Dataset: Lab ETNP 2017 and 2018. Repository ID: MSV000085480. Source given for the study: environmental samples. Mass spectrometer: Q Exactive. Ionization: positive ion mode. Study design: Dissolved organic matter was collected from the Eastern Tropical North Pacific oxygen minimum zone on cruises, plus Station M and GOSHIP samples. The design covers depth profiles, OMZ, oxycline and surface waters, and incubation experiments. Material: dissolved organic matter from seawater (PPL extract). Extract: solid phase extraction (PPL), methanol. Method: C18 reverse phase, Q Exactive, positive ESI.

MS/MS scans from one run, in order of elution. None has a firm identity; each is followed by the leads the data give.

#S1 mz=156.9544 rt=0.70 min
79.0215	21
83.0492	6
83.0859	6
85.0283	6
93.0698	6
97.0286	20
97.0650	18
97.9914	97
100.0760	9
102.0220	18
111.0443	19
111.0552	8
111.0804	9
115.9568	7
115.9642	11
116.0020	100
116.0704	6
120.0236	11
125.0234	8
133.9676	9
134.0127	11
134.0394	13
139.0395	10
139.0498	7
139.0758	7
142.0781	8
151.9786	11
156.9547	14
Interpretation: Not annotated.

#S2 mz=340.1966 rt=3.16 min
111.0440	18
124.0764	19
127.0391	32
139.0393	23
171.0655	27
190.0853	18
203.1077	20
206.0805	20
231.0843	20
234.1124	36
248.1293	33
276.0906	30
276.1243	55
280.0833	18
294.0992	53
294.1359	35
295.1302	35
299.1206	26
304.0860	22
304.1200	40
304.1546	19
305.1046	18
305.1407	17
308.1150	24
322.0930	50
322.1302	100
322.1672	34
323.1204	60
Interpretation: By mass alone: 139.0393 C7H7O3+, 127.0391 C6H7O3+, 111.0440 C6H7O2+.

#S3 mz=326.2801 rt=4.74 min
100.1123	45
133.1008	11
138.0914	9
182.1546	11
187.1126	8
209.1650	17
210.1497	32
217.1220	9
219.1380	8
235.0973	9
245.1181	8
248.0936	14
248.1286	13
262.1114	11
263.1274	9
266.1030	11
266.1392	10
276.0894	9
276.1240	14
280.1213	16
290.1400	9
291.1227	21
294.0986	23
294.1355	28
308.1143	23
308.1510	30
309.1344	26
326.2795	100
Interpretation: By mass alone: 138.0914 C8H12NO+, 133.1008 C10H13+, 100.1123 C6H14N+.

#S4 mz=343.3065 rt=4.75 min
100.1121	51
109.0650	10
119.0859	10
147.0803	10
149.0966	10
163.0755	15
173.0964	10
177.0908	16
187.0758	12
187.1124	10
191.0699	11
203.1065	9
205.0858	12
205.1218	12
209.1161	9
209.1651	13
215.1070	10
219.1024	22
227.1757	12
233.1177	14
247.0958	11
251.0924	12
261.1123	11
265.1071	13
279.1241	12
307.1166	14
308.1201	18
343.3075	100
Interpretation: By mass alone: 119.0859 C9H11+, 109.0650 C7H9O+, 100.1121 C6H14N+.

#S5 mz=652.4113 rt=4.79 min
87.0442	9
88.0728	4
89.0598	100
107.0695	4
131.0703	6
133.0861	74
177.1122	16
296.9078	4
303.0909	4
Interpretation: [M+NH4]+ of C28H58O15, probably HO-PEG14-OH, OCCOCCOCCOCCOCCOCCOCCOCCOCCOCCOCCOCCOCCOCCO. Likely class: Organooxygen compounds. Estimated probability 0.86.
Assigned peaks: m/z 177.1122 C8H17O4+ | m/z 133.0861 C6H13O3+ | m/z 131.0703 C6H11O3+ | m/z 107.0695 C4H11O3+ | m/z 89.0598 C4H9O2+ | m/z 87.0442 C4H7O2+
Candidates for C28H58O15 [M+NH4]+, with the chance of each: HO-PEG14-OH, OCCOCCOCCOCCOCCOCCOCCOCCOCCOCCOCCOCCOCCOCCO, p=86% | none of these, p=14%

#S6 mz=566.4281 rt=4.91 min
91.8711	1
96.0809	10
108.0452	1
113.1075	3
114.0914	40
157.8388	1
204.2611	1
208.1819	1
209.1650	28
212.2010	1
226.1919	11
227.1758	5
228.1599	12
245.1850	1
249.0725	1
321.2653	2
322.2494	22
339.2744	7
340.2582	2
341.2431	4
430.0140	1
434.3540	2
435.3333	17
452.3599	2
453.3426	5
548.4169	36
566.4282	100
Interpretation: [M+H]+ of C30H55N5O5; best candidate, uncertain: O=C1CCCCCNC(=O)CCCCCNC(=O)CCCCCNC(=O)CCCCCNC(=O)CCCCCN1. Estimated probability 0.58.
Assigned peaks: m/z 566.4282 precursor | m/z 548.4169 C30H54N5O4+ (loss of H2O) | m/z 453.3426 C24H45N4O4+ | m/z 452.3599 C24H46N5O3+ | m/z 435.3333 C24H43N4O3+ | m/z 434.3540 C29H44N3+ | m/z 341.2431 C18H33N2O4+ | m/z 339.2744 C18H35N4O2+ | m/z 322.2494 C18H32N3O2+ | m/z 321.2653 C18H33N4O+ | m/z 228.1599 C12H22NO3+ | m/z 227.1758 C12H23N2O2+ | m/z 226.1919 C12H24N3O+ | m/z 209.1650 C12H21N2O+ | m/z 114.0914 C6H12NO+ | m/z 113.1075 C6H13N2+ | m/z 96.0809 C6H10N+
Candidates for C30H55N5O5 [M+H]+, with the chance of each: O=C1CCCCCNC(=O)CCCCCNC(=O)CCCCCNC(=O)CCCCCNC(=O)CCCCCN1, p=58% | none of these, p=42%

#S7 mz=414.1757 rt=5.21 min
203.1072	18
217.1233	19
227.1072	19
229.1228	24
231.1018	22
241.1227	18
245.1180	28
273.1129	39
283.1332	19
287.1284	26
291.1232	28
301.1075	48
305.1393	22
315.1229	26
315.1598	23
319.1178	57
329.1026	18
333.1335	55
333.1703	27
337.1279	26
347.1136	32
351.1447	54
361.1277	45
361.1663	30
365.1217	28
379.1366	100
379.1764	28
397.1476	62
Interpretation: C19H28NO9+; most likely C19H24O9 as [M+NH4]+. No structure assigned. Estimated probability 0.97.
Assigned peaks: m/z 361.1277 C19H21O7+ (loss of 2 H2O + NH3) | m/z 351.1447 C18H23O7+ (loss of CH5NO2) | m/z 347.1136 C18H19O7+ (loss of CH9NO2) | m/z 337.1279 C17H21O7+ (loss of C2H7NO2) | m/z 333.1335 C18H21O6+ (loss of CH7NO3) | m/z 329.1026 C18H17O6+ (loss of CH11NO3) | m/z 319.1178 C17H19O6+ (loss of C2H9NO3) | m/z 315.1229 C18H19O5+ (loss of CH9NO4) | m/z 305.1393 C17H21O5+ | m/z 301.1075 C17H17O5+ | m/z 291.1232 C16H19O5+ | m/z 287.1284 C17H19O4+ | m/z 283.1332 C18H19O3+ | m/z 273.1129 C16H17O4+ | m/z 245.1180 C15H17O3+ | m/z 241.1227 C16H17O2+ | m/z 231.1018 C14H15O3+ | m/z 229.1228 C15H17O2+ | m/z 227.1072 C15H15O2+ | m/z 217.1233 C14H17O2+ | m/z 203.1072 C13H15O2+

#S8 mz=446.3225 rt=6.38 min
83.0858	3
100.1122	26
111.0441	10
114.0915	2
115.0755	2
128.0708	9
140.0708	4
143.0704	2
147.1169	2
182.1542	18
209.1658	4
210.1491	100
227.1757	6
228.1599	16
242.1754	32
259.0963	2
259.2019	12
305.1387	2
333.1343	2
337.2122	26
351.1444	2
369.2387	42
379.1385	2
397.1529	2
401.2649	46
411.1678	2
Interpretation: Mass differences fit C2H7N to 401.2649. By mass alone: 128.0708 C6H10NO2+, 111.0441 C6H7O2+, 100.1122 C6H14N+. Formula candidates: C22H44N3O6+ 0.13.

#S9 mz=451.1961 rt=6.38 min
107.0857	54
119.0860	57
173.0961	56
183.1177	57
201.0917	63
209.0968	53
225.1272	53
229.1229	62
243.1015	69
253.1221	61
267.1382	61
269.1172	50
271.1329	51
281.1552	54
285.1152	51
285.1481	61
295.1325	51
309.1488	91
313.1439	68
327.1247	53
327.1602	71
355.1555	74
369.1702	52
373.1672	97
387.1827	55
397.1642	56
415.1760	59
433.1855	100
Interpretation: C23H31O9+; most likely C23H30O9 as [M+H]+. No structure assigned. Estimated probability 0.84.
Assigned peaks: m/z 433.1855 C23H29O8+ (loss of H2O) | m/z 415.1760 C23H27O7+ (loss of 2 H2O) | m/z 397.1642 C23H25O6+ (loss of 3 H2O) | m/z 369.1702 C22H25O5+ (loss of CH6O4) | m/z 355.1555 C21H23O5+ (loss of C2H8O4) | m/z 327.1602 C20H23O4+ | m/z 313.1439 C19H21O4+ | m/z 309.1488 C20H21O3+ | m/z 285.1481 C18H21O3+ | m/z 271.1329 C17H19O3+ | m/z 269.1172 C17H17O3+ | m/z 267.1382 C18H19O2+ | m/z 253.1221 C17H17O2+ | m/z 243.1015 C15H15O3+ | m/z 229.1229 C15H17O2+ | m/z 225.1272 C16H17O+ | m/z 209.0968 C15H13O+ | m/z 201.0917 C13H13O2+ | m/z 183.1177 C14H15+ | m/z 173.0961 C12H13O+ | m/z 119.0860 C9H11+ | m/z 107.0857 C8H11+

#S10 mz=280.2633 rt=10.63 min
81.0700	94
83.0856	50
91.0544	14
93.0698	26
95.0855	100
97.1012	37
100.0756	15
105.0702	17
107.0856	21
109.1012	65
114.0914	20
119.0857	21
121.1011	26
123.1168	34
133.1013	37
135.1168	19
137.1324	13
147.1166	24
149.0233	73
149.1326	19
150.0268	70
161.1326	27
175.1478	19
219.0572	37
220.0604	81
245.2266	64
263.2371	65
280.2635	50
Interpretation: Probably FA 18:2 amide, C18H33NO, as [M+H]+. Estimated probability 0.77.
Assigned peaks: m/z 280.2635 precursor | m/z 263.2371 C18H31O+ (loss of NH3) | m/z 245.2266 C18H29+ (loss of H2O + NH3) | m/z 149.1326 C11H17+ | m/z 147.1166 C11H15+ | m/z 137.1324 C10H17+ | m/z 135.1168 C10H15+ | m/z 133.1013 C10H13+ | m/z 123.1168 C9H15+ | m/z 121.1011 C9H13+ | m/z 119.0857 C9H11+ | m/z 114.0914 C6H12NO+ | m/z 109.1012 C8H13+ | m/z 107.0856 C8H11+ | m/z 105.0702 C8H9+ | m/z 100.0756 C5H10NO+ | m/z 97.1012 C7H13+ | m/z 95.0855 C7H11+ | m/z 93.0698 C7H9+ | m/z 91.0544 C7H7+ | m/z 83.0856 C6H11+ | m/z 81.0700 C6H9+

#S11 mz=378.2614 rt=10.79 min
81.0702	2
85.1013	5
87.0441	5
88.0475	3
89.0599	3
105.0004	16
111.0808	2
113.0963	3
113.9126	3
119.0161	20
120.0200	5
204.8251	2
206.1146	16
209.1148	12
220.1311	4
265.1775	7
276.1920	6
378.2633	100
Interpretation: The ion is C20H37NNaO4+. Another ion of the same compound would help confirm this. Estimated probability 0.95.
Assigned peaks: m/z 378.2633 precursor | m/z 265.1775 C14H26NaO3+ | m/z 220.1311 C11H19NNaO2+ | m/z 209.1148 C10H18NaO3+ | m/z 206.1146 C10H17NNaO2+ | m/z 113.0963 C7H13O+ | m/z 111.0808 C7H11O+ | m/z 87.0441 C4H7O2+ | m/z 85.1013 C6H13+ | m/z 81.0702 C6H9+

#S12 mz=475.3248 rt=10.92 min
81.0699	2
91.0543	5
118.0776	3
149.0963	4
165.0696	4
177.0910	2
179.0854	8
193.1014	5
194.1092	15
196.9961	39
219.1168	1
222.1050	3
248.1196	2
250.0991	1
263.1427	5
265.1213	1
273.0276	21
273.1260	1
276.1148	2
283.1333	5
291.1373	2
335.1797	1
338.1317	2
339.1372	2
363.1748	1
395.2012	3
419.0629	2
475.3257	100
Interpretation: By mass alone: 149.0963 C10H13O+, 91.0543 C7H7+, 81.0699 C6H9+.

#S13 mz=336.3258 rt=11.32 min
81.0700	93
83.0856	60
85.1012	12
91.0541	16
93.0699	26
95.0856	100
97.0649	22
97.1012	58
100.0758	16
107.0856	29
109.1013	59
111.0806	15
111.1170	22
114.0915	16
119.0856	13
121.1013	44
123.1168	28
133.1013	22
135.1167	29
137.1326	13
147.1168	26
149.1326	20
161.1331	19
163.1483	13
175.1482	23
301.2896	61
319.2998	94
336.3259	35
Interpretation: A weak lead: FA 22:2 amide, C22H41NO, [M+H]+. Estimated probability 0.59.
Assigned peaks: m/z 336.3259 precursor | m/z 319.2998 C22H39O+ (loss of NH3) | m/z 301.2896 C22H37+ (loss of H2O + NH3) | m/z 175.1482 C13H19+ | m/z 163.1483 C12H19+ | m/z 161.1331 C12H17+ | m/z 149.1326 C11H17+ | m/z 147.1168 C11H15+ | m/z 137.1326 C10H17+ | m/z 135.1167 C10H15+ | m/z 133.1013 C10H13+ | m/z 123.1168 C9H15+ | m/z 121.1013 C9H13+ | m/z 119.0856 C9H11+ | m/z 114.0915 C6H12NO+ | m/z 111.1170 C8H15+ | m/z 111.0806 C7H11O+ | m/z 109.1013 C8H13+ | m/z 107.0856 C8H11+ | m/z 100.0758 C5H10NO+ | m/z 97.1012 C7H13+ | m/z 97.0649 C6H9O+ | m/z 95.0856 C7H11+ | m/z 93.0699 C7H9+ | m/z 91.0541 C7H7+ | m/z 85.1012 C6H13+ | m/z 83.0856 C6H11+ | m/z 81.0700 C6H9+

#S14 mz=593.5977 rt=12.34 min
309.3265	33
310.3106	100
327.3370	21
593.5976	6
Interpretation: [M+H]+ of C38H76N2O2; probably CCCCCCCCCCCCCCCCCC(=O)NCCNC(=O)CCCCCCCCCCCCCCCCC or a near isomer. Likely class: Fatty Acyls. Estimated probability 0.75.
Assigned peaks: m/z 593.5976 precursor | m/z 327.3370 C20H43N2O+ | m/z 310.3106 C20H40NO+ | m/z 309.3265 C20H41N2+
Candidates for C38H76N2O2 [M+H]+, with the chance of each: CCCCCCCCCCCCCCCCCC(=O)NCCNC(=O)CCCCCCCCCCCCCCCCC, p=75% | none of these, p=25%

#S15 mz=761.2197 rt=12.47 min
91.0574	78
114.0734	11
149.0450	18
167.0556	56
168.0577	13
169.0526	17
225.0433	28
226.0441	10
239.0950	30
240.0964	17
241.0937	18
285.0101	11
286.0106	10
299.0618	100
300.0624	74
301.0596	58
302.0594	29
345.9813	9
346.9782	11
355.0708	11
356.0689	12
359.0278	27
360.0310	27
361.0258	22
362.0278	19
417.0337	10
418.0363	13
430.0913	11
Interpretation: By mass alone: 149.0450 C5H9O5+.

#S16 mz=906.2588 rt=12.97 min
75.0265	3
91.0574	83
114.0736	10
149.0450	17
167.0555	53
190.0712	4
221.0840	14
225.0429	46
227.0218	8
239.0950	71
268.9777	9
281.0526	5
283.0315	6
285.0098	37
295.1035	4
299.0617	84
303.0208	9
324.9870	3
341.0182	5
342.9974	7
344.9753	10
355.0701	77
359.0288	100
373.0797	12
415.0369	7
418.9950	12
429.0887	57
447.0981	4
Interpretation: Reads as siloxane background ion. Estimated probability 0.95.
